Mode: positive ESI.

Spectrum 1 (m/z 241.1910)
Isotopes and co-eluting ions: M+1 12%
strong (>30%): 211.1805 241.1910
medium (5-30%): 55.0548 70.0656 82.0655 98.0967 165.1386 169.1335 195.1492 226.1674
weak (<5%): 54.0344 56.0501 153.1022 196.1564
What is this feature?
C13H25N2O2+; most likely C13H24N2O2 as [M+H]+. No structure assigned. Retention 0.5 min. Collision energy 57.
Fragment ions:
- m/z 54.0344 C3H4N+
- m/z 55.0548 C4H7+
- m/z 56.0501 C3H6N+
- m/z 70.0656 C4H8N+
- m/z 82.0655 C5H8N+
- m/z 98.0967 C6H12N+
- m/z 153.1022 C8H13N2O+ (loss of C5H12O)
- m/z 165.1386 C10H17N2+ (loss of C3H8O2)
- m/z 169.1335 C9H17N2O+ (loss of C4H8O)
- m/z 195.1492 C11H19N2O+ (loss of C2H6O)
- m/z 211.1805 C12H23N2O+ (loss of CH2O)
- m/z 241.1910 C13H25N2O2+ (precursor)

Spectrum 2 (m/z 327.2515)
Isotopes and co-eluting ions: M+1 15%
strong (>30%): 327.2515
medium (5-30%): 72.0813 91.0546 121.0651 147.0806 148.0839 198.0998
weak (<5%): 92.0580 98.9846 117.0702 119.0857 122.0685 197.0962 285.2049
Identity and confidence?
[M+H]+ of C22H31NO, probably tolterodine, Cc1ccc(O)c(C(CCN(C(C)C)C(C)C)c2ccccc2)c1. Likely class: Benzene and substituted derivatives. The selected precursor is its M+1 isotope peak. Retention 0.8 min. Collision energy 57.

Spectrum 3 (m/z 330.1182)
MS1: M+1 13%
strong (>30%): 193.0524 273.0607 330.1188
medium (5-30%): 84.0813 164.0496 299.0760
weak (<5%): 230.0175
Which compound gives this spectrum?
The ion is C18H19ClN3O+. The selected precursor is its M+2 isotope peak. Retention 0.8 min. Collision energy 57.

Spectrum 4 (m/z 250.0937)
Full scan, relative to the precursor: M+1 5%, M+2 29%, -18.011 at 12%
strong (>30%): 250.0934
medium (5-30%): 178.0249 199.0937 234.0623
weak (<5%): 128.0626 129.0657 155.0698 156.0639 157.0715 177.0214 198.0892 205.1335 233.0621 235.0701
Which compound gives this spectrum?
C10H12N5O3+; most likely C10H11N5O3 as [M+H]+. No structure assigned. A better scan would help confirm this. Retention 1.0 min. Collision energy 57.
Candidates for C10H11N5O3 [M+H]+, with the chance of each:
- 0.09 Nc1ncnc2c1ncn2C1OC(CO)C=C1O
- 0.05 Nc1ncnc2c1ncn2C1C=C(O)C(CO)O1 (in silico)
- 0.03 Nc1ncnc2c1ncn2C1OC(CO)C2OC21
- 0.83 something else
Fragment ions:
- m/z 129.0657 C5H9N2O2+
- m/z 156.0639 C5H8N4O2+•
- m/z 157.0715 C5H9N4O2+ (loss of C5H3NO)
- m/z 178.0249 C7H4N3O3+ (loss of C3H8N2)
- m/z 234.0623 C9H8N5O3+ (loss of CH4)
- m/z 235.0701 C9H9N5O3+•
- m/z 250.0934 C10H12N5O3+ (precursor)

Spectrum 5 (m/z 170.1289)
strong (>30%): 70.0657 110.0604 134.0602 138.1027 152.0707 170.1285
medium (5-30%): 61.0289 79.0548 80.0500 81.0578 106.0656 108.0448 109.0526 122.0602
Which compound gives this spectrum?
Tentative composition C8H16N3O+. This spectrum alone may not be enough to confirm it. The spectrum may be mixed. Retention 1.4 min. Collision energy 57.

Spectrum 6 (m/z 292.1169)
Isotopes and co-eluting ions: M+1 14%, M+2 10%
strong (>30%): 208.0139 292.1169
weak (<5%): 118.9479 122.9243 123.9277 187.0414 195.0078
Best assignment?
The ion is C11H19KN5O2+. Another ion of the same compound would help confirm this. Retention 2.3 min. Collision energy 57.

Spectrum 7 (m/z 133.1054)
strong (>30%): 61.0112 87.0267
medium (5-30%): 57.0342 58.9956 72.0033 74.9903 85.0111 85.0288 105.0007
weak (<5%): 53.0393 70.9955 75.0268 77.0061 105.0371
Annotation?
Tentative composition C6H14NO2+. The selected precursor is its M+1 isotope peak. The spectrum may be mixed. Retention 2.4 min. Collision energy 57.

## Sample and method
Acquired on: Thermo Q Exactive HF hybrid Orbitrap
Run type: pooled QC
Run details: sample source: bacterial growth media; chromatography: HILIC; ACQUITY UPLC BEH Amide (150 x 2.1mm,1.7um); factor: Pool; material: Media
Title: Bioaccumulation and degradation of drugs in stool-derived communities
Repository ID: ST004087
